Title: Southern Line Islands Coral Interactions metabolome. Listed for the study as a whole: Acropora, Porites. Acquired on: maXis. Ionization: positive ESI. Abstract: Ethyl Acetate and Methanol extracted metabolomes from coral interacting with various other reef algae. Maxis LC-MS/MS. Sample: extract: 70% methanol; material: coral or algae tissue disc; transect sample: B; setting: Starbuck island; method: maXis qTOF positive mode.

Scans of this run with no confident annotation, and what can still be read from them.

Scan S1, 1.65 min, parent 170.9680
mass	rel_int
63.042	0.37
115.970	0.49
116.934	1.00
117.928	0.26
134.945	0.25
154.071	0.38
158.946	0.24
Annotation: Likely inorganic or metal-containing ion. A better scan would help confirm this. Confidence 0.74.

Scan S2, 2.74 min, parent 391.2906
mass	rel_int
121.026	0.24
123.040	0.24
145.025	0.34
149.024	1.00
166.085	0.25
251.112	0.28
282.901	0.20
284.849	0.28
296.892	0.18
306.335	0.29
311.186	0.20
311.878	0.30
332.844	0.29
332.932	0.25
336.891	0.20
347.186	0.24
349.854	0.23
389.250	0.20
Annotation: Best ion formula, uncertain: C24H39O4+. A better scan would help confirm this. Much of the strong signal is not assigned to this ion.

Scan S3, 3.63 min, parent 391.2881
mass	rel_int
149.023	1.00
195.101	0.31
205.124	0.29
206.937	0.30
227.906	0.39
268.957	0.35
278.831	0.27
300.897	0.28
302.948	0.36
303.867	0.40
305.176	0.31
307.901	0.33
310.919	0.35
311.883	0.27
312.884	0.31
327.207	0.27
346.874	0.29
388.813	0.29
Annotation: Best ion formula, uncertain: C24H39O4+. A better scan would help confirm this. Much of the strong signal is not assigned to this ion.
